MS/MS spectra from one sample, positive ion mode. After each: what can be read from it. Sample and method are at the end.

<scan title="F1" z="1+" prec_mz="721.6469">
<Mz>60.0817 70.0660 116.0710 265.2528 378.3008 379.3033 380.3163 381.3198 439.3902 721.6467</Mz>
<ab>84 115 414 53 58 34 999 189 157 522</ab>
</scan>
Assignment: Small ions: 116.0710 C5H10NO2+, 70.0660 C4H8N+, 60.0817 C3H10N+. Candidate ion formulas, none certain: C44H85N2O5+, score 0.31. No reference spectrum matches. Eluted at 759 s.

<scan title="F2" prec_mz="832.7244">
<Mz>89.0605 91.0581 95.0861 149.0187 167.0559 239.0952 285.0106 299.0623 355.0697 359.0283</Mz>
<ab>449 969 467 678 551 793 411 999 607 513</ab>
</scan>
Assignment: Small ions: 95.0861 C7H11+, 89.0605 C4H9O2+. Often a marker: 89.0605 (polyethylene glycol unit); isomers are possible. No formula scored well. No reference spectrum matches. Eluted at 759 s.

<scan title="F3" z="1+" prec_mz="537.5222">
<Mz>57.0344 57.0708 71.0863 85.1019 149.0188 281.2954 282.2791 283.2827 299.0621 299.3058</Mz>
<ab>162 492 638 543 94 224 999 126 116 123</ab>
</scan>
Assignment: Small ions: 85.1019 C6H13+, 71.0863 C5H11+, 57.0708 C4H9+, 57.0344 C3H5O+. No formula scored well. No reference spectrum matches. Eluted at 759 s.

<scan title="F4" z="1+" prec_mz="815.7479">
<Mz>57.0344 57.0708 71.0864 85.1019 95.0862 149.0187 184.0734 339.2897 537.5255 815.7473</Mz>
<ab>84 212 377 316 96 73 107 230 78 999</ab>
<ann>"C3H5O+" "C4H9+" "C5H11+" "C6H13+" "C7H11+" "" "" "" "C35H69O3+" "C51H100NaO5+ precursor"</ann>
</scan>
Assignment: Ion formula probably C51H100NaO5+. Eluted at 757 s.

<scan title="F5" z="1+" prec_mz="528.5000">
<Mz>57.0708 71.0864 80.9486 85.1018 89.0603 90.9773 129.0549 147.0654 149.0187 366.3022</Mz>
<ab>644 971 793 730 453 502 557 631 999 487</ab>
<ann>"C4H9+" "C5H11+" "" "C6H13+" "" "" "C6H9O3+" "C6H11O4+" "" ""</ann>
</scan>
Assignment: Ion formula probably C32H66NO4+. This ion alone may not settle the call. Estimated probability 0.87. Eluted at 757 s.

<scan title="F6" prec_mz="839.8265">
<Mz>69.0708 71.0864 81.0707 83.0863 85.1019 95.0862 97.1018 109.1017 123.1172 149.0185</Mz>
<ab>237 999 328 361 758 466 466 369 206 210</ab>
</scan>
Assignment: Small ions: 109.1017 C8H13+, 97.1018 C7H13+, 95.0862 C7H11+, 85.1019 C6H13+, 83.0863 C6H11+, 81.0707 C6H9+, 71.0864 C5H11+, 69.0708 C5H9+. No formula scored well. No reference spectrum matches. Eluted at 760 s.

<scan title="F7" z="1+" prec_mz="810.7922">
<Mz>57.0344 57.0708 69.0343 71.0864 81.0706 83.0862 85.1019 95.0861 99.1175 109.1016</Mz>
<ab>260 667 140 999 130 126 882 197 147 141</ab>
<ann>"C3H5O+" "C4H9+" "C4H5O+" "C5H11+" "C6H9+" "C6H11+" "C6H13+" "C7H11+" "C7H15+" "C8H13+"</ann>
</scan>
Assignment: Ion C51H104NO5+, likely [M+NH4]+ of C51H100O5; structure open. Class: Glycerolipids. Estimated probability 0.87. Eluted at 757 s.

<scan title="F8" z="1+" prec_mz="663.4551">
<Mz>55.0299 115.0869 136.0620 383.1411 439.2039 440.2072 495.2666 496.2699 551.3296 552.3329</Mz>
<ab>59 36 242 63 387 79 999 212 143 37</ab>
<ann>"" "" "" "C22H24O4P+" "C26H32O4P+" "" "C30H40O4P+" "" "C34H48O4P+" ""</ann>
</scan>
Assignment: Likely Tris(2,4-di-tert-butylphenyl)phosphate, CC(C)(C)c1ccc(OP(=O)(Oc2ccc(C(C)(C)C)cc2C(C)(C)C)Oc2ccc(C(C)(C)C)cc2C(C)(C)C)c(C(C)(C)C)c1 (C42H63O4P, [M+H]+). Class: Organic phosphoric acids and derivatives. Estimated probability 0.80. Eluted at 757 s.
Ranked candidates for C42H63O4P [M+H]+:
  Tris(2,4-di-tert-butylphenyl)phosphate, CC(C)(C)c1ccc(OP(=O)(Oc2ccc(C(C)(C)C)cc2C(C)(C)C)Oc2ccc(C(C)(C)C)cc2C(C)(C)C)c(C(C)(C)C)c1 80%
  something else 20%

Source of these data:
Species: Mus musculus
Acquired on: Q Exactive Plus
Material: cells
Strain: Neuro-2a
Treatment: imidacloprid
Dataset: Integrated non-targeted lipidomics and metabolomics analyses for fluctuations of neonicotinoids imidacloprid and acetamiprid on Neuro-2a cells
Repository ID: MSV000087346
